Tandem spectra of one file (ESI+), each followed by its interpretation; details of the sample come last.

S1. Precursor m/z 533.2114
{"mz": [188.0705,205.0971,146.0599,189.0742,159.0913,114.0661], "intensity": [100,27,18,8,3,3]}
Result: Best ion formula, uncertain: C26H33N2O10+. Elutes at 0.9 min.
Annotated peaks: 146.0599 C9H8NO+ | 188.0705 C11H10NO2+ | 205.0971 C11H13N2O2+

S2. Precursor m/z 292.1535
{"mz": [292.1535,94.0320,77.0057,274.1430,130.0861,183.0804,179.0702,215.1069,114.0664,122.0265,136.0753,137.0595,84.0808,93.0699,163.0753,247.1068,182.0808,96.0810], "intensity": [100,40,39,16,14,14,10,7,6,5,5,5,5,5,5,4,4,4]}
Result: Mass differences fit H2O to 274.1430. Low-mass fragments fit 130.0861 C6H12NO2+, 96.0810 C6H10N+, 93.0699 C7H9+, 84.0808 C5H10N+. Elutes at 1.1 min.

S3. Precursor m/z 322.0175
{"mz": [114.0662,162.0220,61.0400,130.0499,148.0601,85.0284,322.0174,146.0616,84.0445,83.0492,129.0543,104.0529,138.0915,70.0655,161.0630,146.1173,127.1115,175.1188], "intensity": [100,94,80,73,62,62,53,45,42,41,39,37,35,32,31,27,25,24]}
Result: Best ion formula, uncertain: C9H17KNO5S2+. Another ion of the same compound would help confirm this. Elutes at 0.7 min.
Annotated peaks: 70.0655 C4H8N+ | 83.0492 C5H7O+ | 84.0445 C4H6NO+ | 85.0284 C4H5O2+ | 104.0529 C4H10NS+ | 127.1115 C8H15O+ | 129.0543 C6H9O3+ | 130.0499 C5H8NO3+ | 138.0915 C8H12NO+ | 146.1173 C7H16NO2+ | 148.0601 C5H10NO4+ | 161.0630 C7H13O2S+ | 162.0220 C5H8NO3S+ | 322.0174 precursor

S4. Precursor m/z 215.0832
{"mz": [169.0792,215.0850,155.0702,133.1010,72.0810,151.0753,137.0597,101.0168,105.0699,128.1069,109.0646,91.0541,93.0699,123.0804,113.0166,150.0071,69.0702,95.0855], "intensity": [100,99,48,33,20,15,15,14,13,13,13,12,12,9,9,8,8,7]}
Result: Low-mass fragments fit 133.1010 C10H13+, 128.1069 C7H14NO+, 123.0804 C8H11O+, 109.0646 C7H9O+, 105.0699 C8H9+, 95.0855 C7H11+, 93.0699 C7H9+, 91.0541 C7H7+, 72.0810 C4H10N+, 69.0702 C5H9+. Elutes at 1.2 min.

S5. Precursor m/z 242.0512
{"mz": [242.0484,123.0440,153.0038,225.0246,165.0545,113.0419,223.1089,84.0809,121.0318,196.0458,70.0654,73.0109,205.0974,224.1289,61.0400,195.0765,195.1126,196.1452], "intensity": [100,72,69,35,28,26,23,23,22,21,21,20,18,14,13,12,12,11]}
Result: Mass differences fit NH3 to 225.0246, CH2O2 to 196.0458. Formula candidates: C7H16NO4S2+ (score 0.76, explains 62%). Top candidate: [M+H]+ of C7H15NO4S2. If C7H16NO4S2+: peaks explained: 225.0246 C7H13O4S2+, 196.0458 C6H14NO2S2+, 153.0038 C4H9O2S2+, 123.0440 C7H7O2+, 121.0318 C4H9O2S+, 113.0419 C6H9S+, 84.0809 C5H10N+, 73.0109 C3H5S+, 70.0654 C4H8N+. Elutes at 0.8 min.

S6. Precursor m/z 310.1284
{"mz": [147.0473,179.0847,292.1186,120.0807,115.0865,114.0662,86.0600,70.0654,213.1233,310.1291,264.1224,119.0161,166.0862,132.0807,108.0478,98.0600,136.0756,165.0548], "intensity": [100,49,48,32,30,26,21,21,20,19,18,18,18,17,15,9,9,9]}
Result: Best ion formula, uncertain: C15H20NO6+. Elutes at 0.5 min.
Annotated peaks: 70.0654 C4H8N+ | 86.0600 C4H8NO+ | 98.0600 C5H8NO+ | 120.0807 C8H10N+ | 132.0807 C9H10N+ | 136.0756 C8H10NO+ | 165.0548 C9H9O3+ | 166.0862 C9H12NO2+ | 179.0847 C14H11+ | 264.1224 C14H18NO4+ loss of CH2O2 | 292.1186 C15H18NO5+ loss of H2O | 310.1291 precursor

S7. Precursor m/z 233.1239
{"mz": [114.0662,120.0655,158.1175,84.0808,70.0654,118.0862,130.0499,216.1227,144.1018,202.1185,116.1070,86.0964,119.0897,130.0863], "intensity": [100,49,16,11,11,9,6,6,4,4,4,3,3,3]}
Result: Tentatively CC(O)C(NC(=O)CN(C)C(=N)N)C(=O)O or a related isomer (C8H16N4O4, [M+H]+). Elutes at 0.3 min.
Candidates for C8H16N4O4 [M+H]+, with the chance of each: CC(O)C(NC(=O)CN(C)C(=N)N)C(=O)O (0.41) | not listed (0.59)
Annotated peaks: 70.0654 C4H8N+ | 84.0808 C5H10N+ | 114.0662 C4H8N3O+ | 118.0862 C5H12NO2+ | 120.0655 C4H10NO3+ | 130.0499 C5H8NO3+

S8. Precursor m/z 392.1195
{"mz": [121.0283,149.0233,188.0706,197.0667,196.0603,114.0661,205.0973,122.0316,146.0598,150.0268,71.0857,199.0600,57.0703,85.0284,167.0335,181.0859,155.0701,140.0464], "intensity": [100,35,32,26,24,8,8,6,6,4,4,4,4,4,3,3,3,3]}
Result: Low-mass fragments fit 114.0661 C4H8N3O+. Formula candidates: C16H18N5O7+ (score 0.32, explains 95%). Elutes at 0.8 min.

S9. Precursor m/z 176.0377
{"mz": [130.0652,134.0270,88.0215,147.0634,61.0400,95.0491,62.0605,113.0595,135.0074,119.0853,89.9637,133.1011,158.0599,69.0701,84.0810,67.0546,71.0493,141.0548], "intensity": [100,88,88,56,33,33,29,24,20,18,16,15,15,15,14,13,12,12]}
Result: Best ion formula, uncertain: C6H10NO3S+. This spectrum alone may not be enough to confirm it. Elutes at 1.1 min.

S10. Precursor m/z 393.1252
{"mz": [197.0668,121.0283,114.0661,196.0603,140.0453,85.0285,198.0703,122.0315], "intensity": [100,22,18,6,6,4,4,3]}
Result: Possibly a dimer of the ion at 197.0668. Low-mass fragments fit 140.0453 C5H6N3O2+, 114.0661 C4H8N3O+. Formula candidates: C13H21N4O10+ (score 0.17, explains 87%). Elutes at 0.7 min.

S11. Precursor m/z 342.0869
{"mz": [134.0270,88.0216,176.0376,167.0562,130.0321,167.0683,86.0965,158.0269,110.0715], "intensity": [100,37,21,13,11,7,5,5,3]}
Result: Formula candidates: C15H15F3N3OS+ (score 0.84, explains 85%); C12H16N5O5S+ (score 0.14, explains 98%). Top candidate: [M+H]+ of C15H14F3N3OS. If C15H15F3N3OS+: fragment formulas: 167.0683 C7H10F3O+, 130.0321 C5H8NOS+, 88.0216 C3H6NS+, 86.0965 C5H12N+. Elutes at 1.0 min.

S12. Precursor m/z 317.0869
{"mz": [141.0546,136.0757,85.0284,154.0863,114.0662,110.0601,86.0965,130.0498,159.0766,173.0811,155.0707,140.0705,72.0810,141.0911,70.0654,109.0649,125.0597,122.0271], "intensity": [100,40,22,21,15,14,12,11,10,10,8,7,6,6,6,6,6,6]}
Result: Mass differences fit C6H8O6 to 141.0546. Low-mass fragments fit 159.0766 C6H11N2O3+, 155.0707 C8H11O3+, 154.0863 C8H12NO2+, 141.0911 C8H13O2+, 141.0546 C7H9O3+, 140.0705 C7H10NO2+, 136.0757 C8H10NO+, 130.0498 C5H8NO3+, 125.0597 C7H9O2+, 114.0662 C4H8N3O+, 110.0601 C6H8NO+, 109.0649 C7H9O+, 86.0965 C5H12N+, 85.0284 C4H5O2+, 72.0810 C4H10N+, 70.0654 C4H8N+. Commonly read as 136.0757 (tyrosine immonium), though other structures fit. Elutes at 1.0 min.

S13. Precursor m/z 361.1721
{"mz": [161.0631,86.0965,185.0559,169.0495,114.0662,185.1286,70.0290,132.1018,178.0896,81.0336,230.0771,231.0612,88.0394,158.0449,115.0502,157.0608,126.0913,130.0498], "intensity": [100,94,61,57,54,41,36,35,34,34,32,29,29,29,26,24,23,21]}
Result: C14H25N4O7+; most likely C14H24N4O7 as [M+H]+. No structure assigned. Elutes at 0.6 min.
Annotated peaks: 70.0290 C3H4NO+ | 81.0336 C5H5O+ | 86.0965 C5H12N+ | 88.0394 C3H6NO2+ | 114.0662 C4H8N3O+ | 115.0502 C4H7N2O2+ | 126.0913 C7H12NO+ | 130.0498 C5H8NO3+ | 132.1018 C6H14NO2+ | 157.0608 C6H9N2O3+ | 158.0449 C6H8NO4+ | 169.0495 C8H9O4+ | 185.0559 C7H9N2O4+ | 185.1286 C9H17N2O2+ | 230.0771 C8H12N3O5+ | 231.0612 C8H11N2O6+

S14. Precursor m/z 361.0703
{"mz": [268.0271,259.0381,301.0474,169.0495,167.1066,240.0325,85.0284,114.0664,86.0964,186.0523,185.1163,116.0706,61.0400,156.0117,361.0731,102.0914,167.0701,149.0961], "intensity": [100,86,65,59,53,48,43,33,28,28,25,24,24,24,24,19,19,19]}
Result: Low-mass fragments fit 149.0961 C10H13O+, 116.0706 C5H10NO2+, 114.0664 C4H8N3O+, 102.0914 C5H12NO+, 86.0964 C5H12N+, 85.0284 C4H5O2+. Commonly read as 86.0964 (leucine or isoleucine immonium), though other structures fit. Elutes at 1.0 min.

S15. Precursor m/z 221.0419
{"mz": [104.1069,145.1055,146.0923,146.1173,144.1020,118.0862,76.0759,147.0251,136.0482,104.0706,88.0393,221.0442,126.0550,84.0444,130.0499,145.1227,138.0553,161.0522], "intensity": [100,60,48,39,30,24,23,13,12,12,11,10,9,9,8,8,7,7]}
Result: Low-mass fragments fit 130.0499 C5H8NO3+, 104.0706 C4H10NO2+, 88.0393 C3H6NO2+, 84.0444 C4H6NO+, 76.0759 C3H10NO+. Elutes at 0.3 min.

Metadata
Sample origin: Homo sapiens
Acquired on: Q Exactive
This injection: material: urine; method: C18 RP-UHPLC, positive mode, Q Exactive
Data set: IIN - Seed Urine Data
